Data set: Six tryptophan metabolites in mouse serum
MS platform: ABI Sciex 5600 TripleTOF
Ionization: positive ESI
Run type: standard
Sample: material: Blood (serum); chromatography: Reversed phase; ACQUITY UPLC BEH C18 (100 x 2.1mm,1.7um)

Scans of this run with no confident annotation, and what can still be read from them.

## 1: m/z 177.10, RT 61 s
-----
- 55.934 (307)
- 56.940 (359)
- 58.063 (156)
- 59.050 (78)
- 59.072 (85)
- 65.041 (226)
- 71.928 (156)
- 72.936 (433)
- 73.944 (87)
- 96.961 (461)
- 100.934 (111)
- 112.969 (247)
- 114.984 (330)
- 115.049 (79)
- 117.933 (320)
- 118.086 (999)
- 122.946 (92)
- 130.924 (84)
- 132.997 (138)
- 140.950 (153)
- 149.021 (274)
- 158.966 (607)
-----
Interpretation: Reads as inorganic or metal-containing ion. This scan alone may not settle the call.

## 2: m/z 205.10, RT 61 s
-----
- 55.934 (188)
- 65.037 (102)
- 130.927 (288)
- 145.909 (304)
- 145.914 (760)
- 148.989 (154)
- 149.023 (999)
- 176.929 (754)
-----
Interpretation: Reads as inorganic or metal-containing ion. This scan alone may not settle the call.

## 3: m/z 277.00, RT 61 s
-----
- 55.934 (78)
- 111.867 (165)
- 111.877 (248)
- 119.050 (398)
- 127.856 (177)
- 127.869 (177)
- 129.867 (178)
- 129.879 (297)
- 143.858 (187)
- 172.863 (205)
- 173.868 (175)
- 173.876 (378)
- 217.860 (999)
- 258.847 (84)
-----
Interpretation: Reads as inorganic or metal-containing ion. This scan alone may not settle the call.

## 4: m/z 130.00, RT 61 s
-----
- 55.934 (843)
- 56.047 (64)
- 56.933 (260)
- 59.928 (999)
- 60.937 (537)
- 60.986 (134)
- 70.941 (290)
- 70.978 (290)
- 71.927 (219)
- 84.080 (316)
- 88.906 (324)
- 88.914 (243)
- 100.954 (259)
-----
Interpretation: Reads as inorganic or metal-containing ion.

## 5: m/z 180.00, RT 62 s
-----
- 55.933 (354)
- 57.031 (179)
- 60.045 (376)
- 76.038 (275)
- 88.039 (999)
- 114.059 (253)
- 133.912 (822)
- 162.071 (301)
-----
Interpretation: Reads as inorganic or metal-containing ion. This scan alone may not settle the call.

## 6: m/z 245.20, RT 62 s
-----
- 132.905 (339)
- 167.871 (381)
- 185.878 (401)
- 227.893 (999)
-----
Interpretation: Reads as inorganic or metal-containing ion. This scan alone may not settle the call.

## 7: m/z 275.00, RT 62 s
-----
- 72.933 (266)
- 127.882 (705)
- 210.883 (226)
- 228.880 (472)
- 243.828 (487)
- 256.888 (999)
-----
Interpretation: Reads as inorganic or metal-containing ion. This scan alone may not settle the call.

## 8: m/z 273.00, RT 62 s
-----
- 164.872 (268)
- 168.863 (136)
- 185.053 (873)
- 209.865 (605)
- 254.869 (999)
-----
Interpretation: Reads as inorganic or metal-containing ion. This scan alone may not settle the call.

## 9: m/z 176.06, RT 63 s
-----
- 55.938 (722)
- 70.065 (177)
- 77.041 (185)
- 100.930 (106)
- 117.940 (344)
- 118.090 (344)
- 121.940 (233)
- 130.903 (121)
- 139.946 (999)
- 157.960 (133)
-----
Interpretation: Reads as inorganic or metal-containing ion. This scan alone may not settle the call. The spectrum may be mixed.

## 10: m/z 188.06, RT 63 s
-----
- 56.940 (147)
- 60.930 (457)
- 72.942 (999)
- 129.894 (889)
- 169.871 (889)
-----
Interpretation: Reads as inorganic or metal-containing ion. This scan alone may not settle the call.

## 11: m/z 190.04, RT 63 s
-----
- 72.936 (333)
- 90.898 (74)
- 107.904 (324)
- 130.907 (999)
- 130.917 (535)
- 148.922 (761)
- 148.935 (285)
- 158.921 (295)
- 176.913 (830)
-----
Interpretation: Reads as inorganic or metal-containing ion. This scan alone may not settle the call.

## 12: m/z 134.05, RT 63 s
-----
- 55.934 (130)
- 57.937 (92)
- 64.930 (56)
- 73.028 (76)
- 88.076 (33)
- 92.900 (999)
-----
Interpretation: Reads as inorganic or metal-containing ion.

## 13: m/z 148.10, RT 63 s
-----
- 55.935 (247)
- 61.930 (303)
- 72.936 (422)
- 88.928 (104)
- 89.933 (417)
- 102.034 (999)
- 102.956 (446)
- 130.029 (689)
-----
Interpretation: Reads as inorganic or metal-containing ion. This scan alone may not settle the call. The spectrum may be mixed.

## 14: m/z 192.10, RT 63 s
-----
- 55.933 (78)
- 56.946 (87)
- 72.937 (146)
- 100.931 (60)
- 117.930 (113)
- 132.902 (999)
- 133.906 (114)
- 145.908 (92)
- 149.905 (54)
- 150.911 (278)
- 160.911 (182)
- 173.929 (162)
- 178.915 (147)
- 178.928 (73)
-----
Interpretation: Reads as inorganic or metal-containing ion.

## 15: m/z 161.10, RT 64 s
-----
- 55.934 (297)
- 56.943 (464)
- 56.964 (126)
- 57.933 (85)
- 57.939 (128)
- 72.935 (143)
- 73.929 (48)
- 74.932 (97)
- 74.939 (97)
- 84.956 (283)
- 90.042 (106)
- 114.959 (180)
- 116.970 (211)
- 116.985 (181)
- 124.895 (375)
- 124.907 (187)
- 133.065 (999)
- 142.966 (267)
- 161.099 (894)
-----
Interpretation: Reads as inorganic or metal-containing ion.

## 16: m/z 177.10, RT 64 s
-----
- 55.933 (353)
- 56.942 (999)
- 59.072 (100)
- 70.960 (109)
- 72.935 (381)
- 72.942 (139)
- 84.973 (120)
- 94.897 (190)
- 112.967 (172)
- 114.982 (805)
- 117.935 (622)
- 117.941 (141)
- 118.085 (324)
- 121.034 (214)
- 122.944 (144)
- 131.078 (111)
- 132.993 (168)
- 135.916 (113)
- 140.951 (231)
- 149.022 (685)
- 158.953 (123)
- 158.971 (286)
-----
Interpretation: Reads as inorganic or metal-containing ion.

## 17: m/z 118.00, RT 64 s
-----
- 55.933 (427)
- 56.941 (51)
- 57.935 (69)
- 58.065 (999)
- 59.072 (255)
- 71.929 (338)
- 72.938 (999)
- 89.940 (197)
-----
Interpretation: Reads as inorganic or metal-containing ion.

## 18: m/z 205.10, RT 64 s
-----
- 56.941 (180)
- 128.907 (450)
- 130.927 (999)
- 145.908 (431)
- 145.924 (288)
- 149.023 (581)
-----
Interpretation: Reads as inorganic or metal-containing ion. This scan alone may not settle the call.

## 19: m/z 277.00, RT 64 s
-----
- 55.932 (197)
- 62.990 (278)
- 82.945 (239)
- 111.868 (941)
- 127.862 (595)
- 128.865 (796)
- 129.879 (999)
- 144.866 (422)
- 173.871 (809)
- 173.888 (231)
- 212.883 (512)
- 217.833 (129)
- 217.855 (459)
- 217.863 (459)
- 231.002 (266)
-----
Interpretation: Reads as inorganic or metal-containing ion. This scan alone may not settle the call.

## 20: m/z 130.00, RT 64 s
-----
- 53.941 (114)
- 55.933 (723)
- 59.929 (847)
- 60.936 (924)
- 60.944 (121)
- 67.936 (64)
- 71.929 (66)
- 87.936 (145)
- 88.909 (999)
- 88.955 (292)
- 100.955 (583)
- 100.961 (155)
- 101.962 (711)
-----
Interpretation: Reads as inorganic or metal-containing ion.

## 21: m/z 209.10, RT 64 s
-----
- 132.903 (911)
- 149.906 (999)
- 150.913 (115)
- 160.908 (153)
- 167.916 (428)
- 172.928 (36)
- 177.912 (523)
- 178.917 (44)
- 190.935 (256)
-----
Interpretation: Reads as inorganic or metal-containing ion. The spectrum may be mixed.

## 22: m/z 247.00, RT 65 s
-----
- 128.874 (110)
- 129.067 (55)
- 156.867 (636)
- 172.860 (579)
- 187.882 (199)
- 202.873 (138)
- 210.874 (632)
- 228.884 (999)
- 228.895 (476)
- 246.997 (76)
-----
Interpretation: Reads as inorganic or metal-containing ion.
